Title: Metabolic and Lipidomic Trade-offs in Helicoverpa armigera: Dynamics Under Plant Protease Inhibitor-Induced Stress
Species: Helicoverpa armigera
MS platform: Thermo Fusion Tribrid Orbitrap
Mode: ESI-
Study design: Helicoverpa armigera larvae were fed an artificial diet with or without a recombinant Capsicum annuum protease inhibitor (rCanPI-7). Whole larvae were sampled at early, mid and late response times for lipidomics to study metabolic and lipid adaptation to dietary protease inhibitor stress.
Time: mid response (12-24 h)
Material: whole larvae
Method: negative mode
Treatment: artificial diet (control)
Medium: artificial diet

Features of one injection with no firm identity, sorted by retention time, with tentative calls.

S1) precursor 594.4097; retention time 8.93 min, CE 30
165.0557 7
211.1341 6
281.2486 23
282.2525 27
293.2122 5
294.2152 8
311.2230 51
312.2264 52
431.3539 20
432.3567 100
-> Best ion formula, uncertain: C34H57O8-. The selected precursor is its M+1 isotope peak. The spectrum may be mixed.

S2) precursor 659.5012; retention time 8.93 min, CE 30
127.0513 35 C5H7N2O2-
145.0616 39 C5H9N2O3-
253.2177 30 C16H29O2-
279.2326 10 C18H31O2-
281.2499 6
311.2233 8 C18H31O4-
335.2708 10 C20H35N2O2-
622.8420 7
641.4881 6 C39H65N2O5- (H2O lost)
659.5007 100 precursor
-> Ion C39H67N2O6-, likely [M-H]- of C39H68N2O6; structure open.
Possible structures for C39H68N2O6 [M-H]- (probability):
- 15% CCCCCC=CCC=CCCCCCCCC(=O)OC(C=CCCCCCC)CCCCCCC(=O)NC(CCC(N)=O)C(=O)O (in silico)
- 6% CCCCCC=CCC=CC(CCCCCCC(=O)NC(CCC(N)=O)C(=O)O)OC(=O)CCCCCCCC=CCCCCCC (in silico)
- 79% other

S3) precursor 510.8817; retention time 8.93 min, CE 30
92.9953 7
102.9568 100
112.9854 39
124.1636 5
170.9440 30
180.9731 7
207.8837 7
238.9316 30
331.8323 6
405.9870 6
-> Likely inorganic or metal-containing ion.

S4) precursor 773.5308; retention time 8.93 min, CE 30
127.0512 9 C5H7N2O2-
145.0616 10 C5H9N2O3-
166.0736 6
281.2487 16 C18H33O2-
332.8696 7
377.2558 6 C19H37O7-
423.2870 31
677.1755 6
687.5376 7
705.5435 100 C41H73N2O7- (CHNaO2 lost)
-> Best ion formula, uncertain: C42H74N2NaO9-. Another ion of the same compound would help confirm this.

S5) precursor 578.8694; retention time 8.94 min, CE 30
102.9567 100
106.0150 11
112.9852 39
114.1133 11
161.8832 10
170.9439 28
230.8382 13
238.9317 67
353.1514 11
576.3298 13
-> Likely inorganic or metal-containing ion.

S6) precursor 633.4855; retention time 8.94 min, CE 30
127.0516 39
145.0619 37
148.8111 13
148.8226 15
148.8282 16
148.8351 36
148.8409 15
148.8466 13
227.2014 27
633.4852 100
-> The ion is C37H65N2O6-. This scan alone may not settle the call.

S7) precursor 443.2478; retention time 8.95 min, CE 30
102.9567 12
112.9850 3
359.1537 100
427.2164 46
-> Candidate ion formulas, none certain: C23H39O6S- 0.47.

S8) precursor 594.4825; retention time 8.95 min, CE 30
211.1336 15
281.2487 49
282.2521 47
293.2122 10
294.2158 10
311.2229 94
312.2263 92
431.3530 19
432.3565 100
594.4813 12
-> The ion is C36H65O6-. The selected precursor is its M+1 isotope peak.

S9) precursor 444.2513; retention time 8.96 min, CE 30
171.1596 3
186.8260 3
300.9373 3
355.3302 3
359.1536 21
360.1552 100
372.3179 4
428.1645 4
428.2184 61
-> Candidate ion formulas, none certain: C24H34N3O5- 0.68. Top candidate: [M-H]- of C24H35N3O5. If C24H34N3O5-: peaks explained: 428.2184 C23H30N3O5-, 360.1552 C18H22N3O5-.

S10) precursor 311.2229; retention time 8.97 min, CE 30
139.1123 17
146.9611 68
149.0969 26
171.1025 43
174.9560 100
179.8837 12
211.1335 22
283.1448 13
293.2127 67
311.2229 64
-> Best ion formula, uncertain: C18H31O4-.

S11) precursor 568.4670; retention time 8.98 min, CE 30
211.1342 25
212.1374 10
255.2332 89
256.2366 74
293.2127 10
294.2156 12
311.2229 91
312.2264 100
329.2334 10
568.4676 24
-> The ion is C34H63O6-. The selected precursor is its M+1 isotope peak.

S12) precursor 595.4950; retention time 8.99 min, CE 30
211.1338 8 C12H19O3-
281.2489 60 C18H33O2-
282.2520 27
283.2543 17
297.2433 21 C18H33O3-
311.2231 24 C18H31O4-
312.2265 32
313.2397 100 C18H33O4-
432.3568 10
433.3595 17
-> Best ion formula, uncertain: C36H67O6-. Likely class: Fatty Acyls. The spectrum may be mixed.

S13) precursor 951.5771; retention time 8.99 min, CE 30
248.9810 36 C8H6ClO7-
277.1818 48 C17H25O3-
383.1189 30
389.0328 30
507.2388 100
607.3989 50
678.7892 30
679.5286 32
697.4313 43 C41H61O9-
915.5974 64 C56H83O10- (HCl lost)
-> Ion C56H84ClO10-, likely [M+Cl]- of C56H84O10; structure open. This scan alone may not settle the call.
Possible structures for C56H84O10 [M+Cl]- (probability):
- 36% CC(C)(C)c1cc(CCC(=O)OCC(CO)(COC(=O)CCc2cc(C(C)(C)C)c(O)c(C(C)(C)C)c2)COC(=O)CCc2cc(C(C)(C)C)c(O)c(C(C)(C)C)c2)cc(C(C)(C)C)c1O
- 64% other

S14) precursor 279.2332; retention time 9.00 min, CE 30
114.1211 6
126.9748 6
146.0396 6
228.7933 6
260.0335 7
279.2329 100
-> Best ion formula, uncertain: C18H31O2-. May be an in-source fragment.

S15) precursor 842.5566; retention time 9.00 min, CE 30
148.8205 28
148.8264 27
148.8324 81
148.8446 31
279.2332 96 C18H31O2-
281.2489 100 C18H33O2-
293.2128 61 C18H29O3-
295.2281 61 C18H31O3-
706.5461 62
782.5342 28 C43H77NO9P- (C2H4O2 lost)
-> Likely the lipid PC 36:4;O (C44H80NO9P, [M+HCOO]-).
